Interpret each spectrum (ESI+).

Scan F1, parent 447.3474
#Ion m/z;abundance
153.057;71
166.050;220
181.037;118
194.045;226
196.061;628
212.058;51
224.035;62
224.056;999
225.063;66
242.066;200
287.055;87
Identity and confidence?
The ion is C28H47O4+. A better scan would help confirm this. Much of the strong signal is not assigned to this ion. Eluted at 118 s.

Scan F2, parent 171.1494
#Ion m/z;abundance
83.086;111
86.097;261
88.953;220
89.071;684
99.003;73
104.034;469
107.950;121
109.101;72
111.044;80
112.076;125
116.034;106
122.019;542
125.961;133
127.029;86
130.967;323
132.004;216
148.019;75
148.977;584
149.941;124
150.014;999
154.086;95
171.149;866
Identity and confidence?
Ion formula probably C9H19N2O+. The call may need more than this one scan. Much of the strong signal is not assigned to this ion. Eluted at 111 s.

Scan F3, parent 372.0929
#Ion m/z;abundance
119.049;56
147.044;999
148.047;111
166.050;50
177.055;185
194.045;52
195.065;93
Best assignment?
Ion formula probably C15H18NO10+. Eluted at 115 s.
Fragment ions: 195.065 C10H11O4+; 194.045 C9H8NO4+; 177.055 C10H9O3+; 166.050 C8H8NO3+; 147.044 C9H7O2+; 119.049 C8H7O+

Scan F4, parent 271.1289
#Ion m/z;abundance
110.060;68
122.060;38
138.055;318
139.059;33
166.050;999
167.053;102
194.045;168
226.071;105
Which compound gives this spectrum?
Ion formula probably C12H19N2O5+. Eluted at 113 s.
Fragment ions: 226.071 C10H12NO5+ loss of C2H7N; 194.045 C9H8NO4+ loss of C3H11NO; 166.050 C8H8NO3+; 138.055 C7H8NO2+; 110.060 C6H8NO+
Candidates for C12H15NO5 [M+NH4]+, with the chance of each: CCOC1Oc2cc(OC)ccc2N(OC)C1=O (in silico), p=11%; something else, p=89%

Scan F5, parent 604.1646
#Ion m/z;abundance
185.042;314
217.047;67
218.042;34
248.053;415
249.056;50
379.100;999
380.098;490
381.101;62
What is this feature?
Ion C26H31NNaO14+, likely [M+Na]+ of C26H31NO14; structure open. Eluted at 114 s.
Fragment ions: 380.098 C17H18NO9+; 379.100 C16H20NaO9+; 248.053 C10H11NNaO5+; 217.047 C10H10NaO4+; 185.042 C6H10NaO5+

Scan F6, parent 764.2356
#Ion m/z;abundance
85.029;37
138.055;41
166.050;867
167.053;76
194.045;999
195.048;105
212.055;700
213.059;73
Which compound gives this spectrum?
Ion formula probably C30H42N3O20+. Another ion of the same compound would help confirm this. Eluted at 119 s.
Fragment ions: 212.055 C9H10NO5+; 194.045 C9H8NO4+; 166.050 C8H8NO3+; 138.055 C7H8NO2+

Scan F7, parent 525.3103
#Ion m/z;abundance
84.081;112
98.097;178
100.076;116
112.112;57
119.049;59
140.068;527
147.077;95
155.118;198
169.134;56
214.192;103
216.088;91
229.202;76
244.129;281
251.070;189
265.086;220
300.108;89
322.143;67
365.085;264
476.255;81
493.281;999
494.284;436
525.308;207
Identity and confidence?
Ion C29H41N4O5+, likely [M+H]+ of C29H40N4O5; structure open. A better scan would help confirm this. Eluted at 116 s.
Fragment ions: 525.308 C29H41N4O5+ (precursor); 493.281 C28H37N4O4+ loss of CH4O; 476.255 C28H34N3O4+ loss of CH7NO; 322.143 C20H20NO3+; 265.086 C17H13O3+; 251.070 C16H11O3+; 244.129 C10H18N3O4+; 229.202 C11H25N4O+; 214.192 C11H24N3O+; 169.134 C9H17N2O+; 155.118 C8H15N2O+; 147.077 C5H11N2O3+; 119.049 C8H7O+; 112.112 C7H14N+; 100.076 C5H10NO+; 98.097 C6H12N+; 84.081 C5H10N+
Candidates for C29H40N4O5 [M+H]+, with the chance of each: COc1cc(C=CC(=O)N(CCCNCCCCNCCCN)C(=O)C=Cc2ccc(O)cc2)ccc1O, p=13%; COc1cc(C=CC(=O)N2CCCCNCCCNC(c3ccc(O)cc3)CC(=O)NCCC2)ccc1O (in silico), p=7%; something else, p=80%

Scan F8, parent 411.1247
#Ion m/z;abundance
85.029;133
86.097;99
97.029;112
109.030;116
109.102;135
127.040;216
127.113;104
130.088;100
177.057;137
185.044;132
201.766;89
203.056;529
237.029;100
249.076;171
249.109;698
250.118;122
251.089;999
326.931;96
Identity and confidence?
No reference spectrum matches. Formula: undetermined. By mass alone: 109.102 C8H13+, 97.029 C5H5O2+, 86.097 C5H12N+, 85.029 C4H5O2+. Eluted at 112 s.

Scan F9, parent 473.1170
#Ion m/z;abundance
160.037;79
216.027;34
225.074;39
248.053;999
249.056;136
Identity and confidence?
Ion formula probably C20H22N2NaO10+. Eluted at 114 s.
Fragment ions: 248.053 C10H11NNaO5+; 160.037 C7H7NNaO2+

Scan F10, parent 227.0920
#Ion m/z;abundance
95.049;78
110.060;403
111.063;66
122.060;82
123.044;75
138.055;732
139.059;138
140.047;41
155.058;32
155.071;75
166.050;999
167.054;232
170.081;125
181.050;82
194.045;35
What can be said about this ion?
Ion formula probably C11H15O5+. Much of the strong signal is not assigned to this ion. Eluted at 111 s.

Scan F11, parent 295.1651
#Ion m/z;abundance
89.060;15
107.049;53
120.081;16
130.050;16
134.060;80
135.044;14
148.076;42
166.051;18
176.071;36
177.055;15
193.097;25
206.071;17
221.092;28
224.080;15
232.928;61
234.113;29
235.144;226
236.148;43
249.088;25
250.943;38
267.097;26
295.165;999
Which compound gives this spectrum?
Tentatively H-Tyr-Leu-OH, CC(C)CC(NC(=O)C(N)Cc1ccc(O)cc1)C(=O)O or a related isomer (C15H22N2O4, [M+H]+). A better scan would help confirm this. Eluted at 112 s.
Fragment ions: 295.165 C15H23N2O4+ (precursor); 235.144 C13H19N2O2+ loss of C2H4O2; 234.113 C13H16NO3+ loss of C2H7NO; 221.092 C11H13N2O3+ loss of C4H10O; 193.097 C10H13N2O2+; 177.055 C10H9O3+; 176.071 C10H10NO2+; 166.051 C8H8NO3+; 148.076 C9H10NO+; 135.044 C8H7O2+; 134.060 C8H8NO+; 130.050 C5H8NO3+; 120.081 C8H10N+; 107.049 C7H7O+
Candidates for C15H22N2O4 [M+H]+, with the chance of each: H-Tyr-Leu-OH, CC(C)CC(NC(=O)C(N)Cc1ccc(O)cc1)C(=O)O, p=5%; H-Tyr-Ile-OH, CCC(C)C(NC(=O)C(N)Cc1ccc(O)cc1)C(=O)O, p=5%; CCCCC(NC(=O)C(N)Cc1ccc(O)cc1)C(=O)O, p=3%; something else, p=87%

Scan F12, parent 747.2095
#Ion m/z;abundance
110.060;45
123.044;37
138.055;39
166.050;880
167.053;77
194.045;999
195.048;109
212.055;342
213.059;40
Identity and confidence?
Ion formula probably C30H39N2O20+. Likely class: Organooxygen compounds. Eluted at 119 s.
Fragment ions: 212.055 C9H10NO5+; 194.045 C9H8NO4+; 166.050 C8H8NO3+; 110.060 C6H8NO+
Candidates for C15H19NO10 [2M+H]+, with the chance of each: DIMBOA + O-Hex, COc1ccc2c(c1)OC(OC1OC(CO)C(O)C(O)C1O)C(=O)N2O, p=30%; something else, p=70%

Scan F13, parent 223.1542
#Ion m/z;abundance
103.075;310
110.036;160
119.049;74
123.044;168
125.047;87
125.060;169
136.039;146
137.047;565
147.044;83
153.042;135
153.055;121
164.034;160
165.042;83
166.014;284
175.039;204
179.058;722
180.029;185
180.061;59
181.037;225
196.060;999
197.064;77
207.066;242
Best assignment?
The ion is C10H23O5+. Much of the strong signal is not assigned to this ion. Eluted at 118 s.

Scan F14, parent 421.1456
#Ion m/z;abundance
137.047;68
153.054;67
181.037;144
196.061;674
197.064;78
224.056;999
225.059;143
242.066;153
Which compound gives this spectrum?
Likely COc1ccc2c(c1OC)OC(OC1OC(CO)C(O)C(O)C1O)C(=O)N2O or a close isomer (C16H21NO11, [M+NH4]+). Likely class: Organooxygen compounds. Eluted at 121 s.
Fragment ions: 242.066 C10H12NO6+; 224.056 C10H10NO5+; 196.061 C9H10NO4+; 181.037 C8H7NO4+•; 153.054 C8H9O3+
Candidates for C16H21NO11 [M+NH4]+, with the chance of each: COc1ccc2c(c1OC)OC(OC1OC(CO)C(O)C(O)C1O)C(=O)N2O, p=72%; something else, p=28%

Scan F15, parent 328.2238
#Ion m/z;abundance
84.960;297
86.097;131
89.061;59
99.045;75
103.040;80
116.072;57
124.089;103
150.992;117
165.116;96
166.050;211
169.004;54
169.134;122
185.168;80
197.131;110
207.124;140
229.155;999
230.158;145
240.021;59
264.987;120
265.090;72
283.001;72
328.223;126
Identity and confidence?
Tentatively Ile-Pro-Val, CCC(C)C(N)C(=O)N1CCCC1C(=O)NC(C(=O)O)C(C)C or a related isomer (C16H29N3O4, [M+H]+). A better scan would help confirm this. Eluted at 112 s.
Fragment ions: 328.223 C16H30N3O4+ (precursor); 229.155 C11H21N2O3+ loss of C5H9NO; 169.134 C9H17N2O+; 166.050 C8H8NO3+; 99.045 C5H7O2+; 86.097 C5H12N+
Candidates for C16H29N3O4 [M+H]+, with the chance of each: CCC(C)C(NC(=O)C1CCCN1C(=O)C(N)C(C)C)C(=O)O, p=26%; Diprotin B, CC(C)CC(NC(=O)C1CCCN1C(=O)C(N)C(C)C)C(=O)O, p=23%; Ile-Pro-Val, CCC(C)C(N)C(=O)N1CCCC1C(=O)NC(C(=O)O)C(C)C, p=4%; something else, p=47%

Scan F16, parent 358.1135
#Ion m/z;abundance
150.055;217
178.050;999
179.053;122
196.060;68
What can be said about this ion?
Likely HMBOA + O-Hex, COc1ccc2c(c1)OC(OC1OC(CO)C(O)C(O)C1O)C(=O)N2 or a close isomer (C15H19NO9, [M+H]+). Eluted at 117 s.
Fragment ions: 196.060 C9H10NO4+; 178.050 C9H8NO3+; 150.055 C8H8NO2+
Candidates for C15H19NO9 [M+H]+, with the chance of each: HMBOA + O-Hex, COc1ccc2c(c1)OC(OC1OC(CO)C(O)C(O)C1O)C(=O)N2, p=75%; COc1ccc2c(c1)OC(C1OC(CO)C(O)C(O)C1O)C(=O)N2O, p=3%; something else, p=22%

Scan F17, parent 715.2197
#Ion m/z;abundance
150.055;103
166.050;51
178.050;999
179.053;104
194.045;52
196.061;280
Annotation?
Ion formula probably C30H39N2O18+. Eluted at 118 s.
Fragment ions: 196.061 C9H10NO4+; 194.045 C9H8NO4+; 178.050 C9H8NO3+; 166.050 C8H8NO3+; 150.055 C8H8NO2+
Candidates for C15H19NO9 [2M+H]+, with the chance of each: HMBOA + O-Hex, COc1ccc2c(c1)OC(OC1OC(CO)C(O)C(O)C1O)C(=O)N2, p=30%; COc1ccc2c(c1)OC(C1OC(CO)C(O)C(O)C1O)C(=O)N2O, p=3%; CON1C(=O)C(OC2OC(CO)C(O)C(O)C2O)Oc2ccccc21, p=3%; something else, p=64%

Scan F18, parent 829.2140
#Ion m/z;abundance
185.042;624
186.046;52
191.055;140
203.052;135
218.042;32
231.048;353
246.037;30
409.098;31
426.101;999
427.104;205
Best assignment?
Ion formula probably C32H42N2NaO22+. Likely class: Organooxygen compounds. Eluted at 122 s.
Fragment ions: 426.101 C16H21NNaO11+; 231.048 C7H12NaO7+; 203.052 C6H12NaO6+; 191.055 C7H11O6+; 185.042 C6H10NaO5+

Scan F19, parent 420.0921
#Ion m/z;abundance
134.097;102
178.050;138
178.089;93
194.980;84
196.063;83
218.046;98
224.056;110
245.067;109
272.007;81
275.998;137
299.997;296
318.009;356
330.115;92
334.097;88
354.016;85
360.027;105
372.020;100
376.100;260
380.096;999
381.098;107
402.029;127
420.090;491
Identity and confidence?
Ion C17H19NNaO10+, likely [M+Na]+ of C17H19NO10; structure open. A better scan would help confirm this. Eluted at 115 s.
Fragment ions: 420.090 C17H19NNaO10+ (precursor); 376.100 C16H19NNaO8+ loss of CO2; 299.997 C8H7NNaO10+; 275.998 C8H6NO10+; 245.067 C13H11NO4+•; 224.056 C10H10NO5+; 218.046 C11H8NO4+; 178.050 C9H8NO3+; 134.097 C9H12N+
Candidates for C17H19NO10 [M+Na]+, with the chance of each: O=C(O)CC(=O)OCC1OC(OC2C(O)=Nc3ccccc32)C(O)C(O)C1O (in silico), p=11%; O=C(O)CC(=O)OCC1OC(Oc2cc3cc[nH]c3cc2O)C(O)C(O)C1O, p=3%; something else, p=86%

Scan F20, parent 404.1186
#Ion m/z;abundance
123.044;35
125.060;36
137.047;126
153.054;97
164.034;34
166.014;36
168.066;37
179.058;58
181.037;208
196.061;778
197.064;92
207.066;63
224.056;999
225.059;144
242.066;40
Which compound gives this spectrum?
Tentatively COc1ccc2c(c1OC)OC(OC1OC(CO)C(O)C(O)C1O)C(=O)N2O or a related isomer (C16H21NO11, [M+H]+). Likely class: Organooxygen compounds. Eluted at 121 s.
Fragment ions: 224.056 C10H10NO5+; 207.066 C11H11O4+; 196.061 C9H10NO4+; 181.037 C8H7NO4+•; 153.054 C8H9O3+; 137.047 C7H7NO2+•
Candidates for C16H21NO11 [M+H]+, with the chance of each: COc1ccc2c(c1OC)OC(OC1OC(CO)C(O)C(O)C1O)C(=O)N2O, p=58%; COc1cc2c(cc1OC)N(O)C(=O)C(OC1OC(CO)C(O)C(O)C1O)O2 (in silico), p=3%; something else, p=39%

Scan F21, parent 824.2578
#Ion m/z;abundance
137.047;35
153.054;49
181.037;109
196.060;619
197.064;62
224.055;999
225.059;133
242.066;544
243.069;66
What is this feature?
Ion formula probably C32H46N3O22+. Another ion of the same compound would help confirm this. Eluted at 122 s.
Fragment ions: 242.066 C10H12NO6+; 224.055 C10H10NO5+; 196.060 C9H10NO4+; 181.037 C8H7NO4+•; 153.054 C8H9O3+

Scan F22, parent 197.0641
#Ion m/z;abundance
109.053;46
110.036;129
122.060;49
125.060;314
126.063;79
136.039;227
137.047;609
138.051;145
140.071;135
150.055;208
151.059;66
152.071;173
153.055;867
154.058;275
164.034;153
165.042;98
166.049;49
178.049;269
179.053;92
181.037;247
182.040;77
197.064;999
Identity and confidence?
Ion C9H10NO4+, likely [M+H]+ of C9H9NO4; structure open. What was isolated is the M+1 isotope of that ion. Eluted at 122 s.

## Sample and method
Organism or sample type: Zea mays
Acquired on: Q-Exactive
Preparation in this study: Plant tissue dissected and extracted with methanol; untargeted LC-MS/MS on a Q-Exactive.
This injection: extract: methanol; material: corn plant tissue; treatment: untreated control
Dataset: Corn-Bacillus Interaction V
Keywords: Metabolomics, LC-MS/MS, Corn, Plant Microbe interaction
